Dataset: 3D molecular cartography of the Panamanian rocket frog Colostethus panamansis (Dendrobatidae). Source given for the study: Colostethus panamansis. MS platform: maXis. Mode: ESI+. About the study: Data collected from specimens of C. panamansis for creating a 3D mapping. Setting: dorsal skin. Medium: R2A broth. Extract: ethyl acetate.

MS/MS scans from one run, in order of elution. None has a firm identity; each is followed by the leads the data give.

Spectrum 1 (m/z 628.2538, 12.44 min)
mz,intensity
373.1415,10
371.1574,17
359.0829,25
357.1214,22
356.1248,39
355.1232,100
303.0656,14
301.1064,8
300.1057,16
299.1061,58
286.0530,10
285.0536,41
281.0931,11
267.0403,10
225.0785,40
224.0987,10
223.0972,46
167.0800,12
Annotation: Reads as siloxane background ion. A better scan would help confirm this. Estimated probability 0.79.

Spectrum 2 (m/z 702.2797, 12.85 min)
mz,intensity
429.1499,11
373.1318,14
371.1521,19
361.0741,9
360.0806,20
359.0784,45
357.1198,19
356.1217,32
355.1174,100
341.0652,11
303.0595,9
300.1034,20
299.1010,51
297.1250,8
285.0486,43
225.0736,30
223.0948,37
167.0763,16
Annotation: Candidate ion formulas, none certain: C35H44NO14+ 0.10.

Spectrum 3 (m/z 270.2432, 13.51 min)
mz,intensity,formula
270.2433,6,C16H32NO2+ (precursor)
227.1801,6,
226.1742,27,
225.1844,100,C14H25O2+ (C2H7N lost)
224.1532,8,
207.1715,20,
183.1304,5,
176.0929,5,
169.1186,10,
168.1206,27,
167.1366,17,
141.1086,9,
140.1196,15,
137.1136,6,
127.1064,5,
123.1167,5,C9H15+ (C7H17NO2 lost)
112.0849,5,
98.0690,6,
Annotation: Ion formula probably C16H32NO2+. Estimated probability 0.78.

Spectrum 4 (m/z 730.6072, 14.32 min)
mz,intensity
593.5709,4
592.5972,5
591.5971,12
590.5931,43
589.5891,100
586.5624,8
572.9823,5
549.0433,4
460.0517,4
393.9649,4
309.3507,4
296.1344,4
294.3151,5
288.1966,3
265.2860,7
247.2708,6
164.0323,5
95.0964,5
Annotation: Candidate ion formulas, none certain: C42H85NO6P+ 0.26. Losses from the precursor: C2H8NO4P to 589.5891.

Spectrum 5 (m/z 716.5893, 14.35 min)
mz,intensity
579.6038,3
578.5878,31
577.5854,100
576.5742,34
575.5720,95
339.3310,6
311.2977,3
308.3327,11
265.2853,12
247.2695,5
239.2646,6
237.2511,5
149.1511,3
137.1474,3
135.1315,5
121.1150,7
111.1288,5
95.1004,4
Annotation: Candidate ion formulas, none certain: C41H83NO6P+ 0.16. Losses from the precursor: C2H8NO4P to 575.5720.

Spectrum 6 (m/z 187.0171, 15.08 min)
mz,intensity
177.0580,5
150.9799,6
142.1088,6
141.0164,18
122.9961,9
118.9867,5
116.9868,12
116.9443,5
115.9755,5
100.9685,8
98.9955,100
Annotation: Candidate ion formulas, none certain: C6H7N2O3S+ 0.70. If right, neutral C6H6N2O3S, [M+H]+.

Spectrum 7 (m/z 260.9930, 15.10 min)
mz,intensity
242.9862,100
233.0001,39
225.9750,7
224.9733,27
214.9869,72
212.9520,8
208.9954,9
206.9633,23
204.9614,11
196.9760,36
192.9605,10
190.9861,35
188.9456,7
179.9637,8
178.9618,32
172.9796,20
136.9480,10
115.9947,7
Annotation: Losses from the precursor: CO to 233.0001, 2 H2O to 224.9733, CH2O2 to 214.9869, CH2O2 + H2O to 196.9760.

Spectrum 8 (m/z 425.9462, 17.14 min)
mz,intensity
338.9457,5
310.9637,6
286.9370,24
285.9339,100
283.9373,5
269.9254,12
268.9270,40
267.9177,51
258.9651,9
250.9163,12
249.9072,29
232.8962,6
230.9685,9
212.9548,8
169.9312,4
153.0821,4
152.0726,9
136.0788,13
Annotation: Reads as inorganic or metal-containing ion. Estimated probability 0.80.

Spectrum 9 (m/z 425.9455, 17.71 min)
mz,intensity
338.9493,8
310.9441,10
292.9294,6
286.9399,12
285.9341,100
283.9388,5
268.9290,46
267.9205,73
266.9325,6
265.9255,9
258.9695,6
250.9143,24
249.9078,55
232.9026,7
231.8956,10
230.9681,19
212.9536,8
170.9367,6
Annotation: Reads as inorganic or metal-containing ion. Estimated probability 0.80.

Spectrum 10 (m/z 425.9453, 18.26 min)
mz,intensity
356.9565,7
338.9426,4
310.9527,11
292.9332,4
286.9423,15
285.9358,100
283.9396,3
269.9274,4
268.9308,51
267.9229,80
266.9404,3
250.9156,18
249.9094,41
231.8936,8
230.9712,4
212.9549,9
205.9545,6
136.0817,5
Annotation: Reads as inorganic or metal-containing ion. Estimated probability 0.80.

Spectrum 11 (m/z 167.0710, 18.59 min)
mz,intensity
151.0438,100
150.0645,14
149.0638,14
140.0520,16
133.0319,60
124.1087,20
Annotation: Ion formula probably C9H11O3+. Much of the strong signal is not assigned to this ion.

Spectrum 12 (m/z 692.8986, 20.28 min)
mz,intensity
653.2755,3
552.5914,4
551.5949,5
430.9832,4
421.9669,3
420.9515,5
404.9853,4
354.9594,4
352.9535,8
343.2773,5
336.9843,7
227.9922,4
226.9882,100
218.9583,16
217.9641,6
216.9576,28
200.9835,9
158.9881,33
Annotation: Reads as inorganic or metal-containing ion. A better scan would help confirm this. Estimated probability 0.69.

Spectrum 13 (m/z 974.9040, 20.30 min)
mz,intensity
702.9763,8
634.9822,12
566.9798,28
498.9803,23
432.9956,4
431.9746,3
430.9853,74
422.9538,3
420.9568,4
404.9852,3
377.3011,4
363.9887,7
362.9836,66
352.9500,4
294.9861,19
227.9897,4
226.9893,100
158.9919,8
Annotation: Ion formula probably C62H120NO6+. A better scan would help confirm this. Much of the strong signal is not assigned to this ion.

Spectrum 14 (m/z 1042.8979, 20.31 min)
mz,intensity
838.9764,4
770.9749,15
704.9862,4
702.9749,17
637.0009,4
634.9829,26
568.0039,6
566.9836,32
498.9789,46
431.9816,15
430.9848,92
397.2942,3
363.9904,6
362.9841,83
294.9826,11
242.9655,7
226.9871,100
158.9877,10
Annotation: Ion formula probably C63H121NNaO8+. This ion alone may not settle the call. Much of the strong signal is not assigned to this ion.

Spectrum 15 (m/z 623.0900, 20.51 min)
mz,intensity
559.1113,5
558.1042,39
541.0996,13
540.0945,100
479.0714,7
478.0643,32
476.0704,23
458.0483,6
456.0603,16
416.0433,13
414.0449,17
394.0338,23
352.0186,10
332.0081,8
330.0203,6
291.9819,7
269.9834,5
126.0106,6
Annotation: Candidate ion formulas, none certain: C18H29N2O18P2+ 0.09.
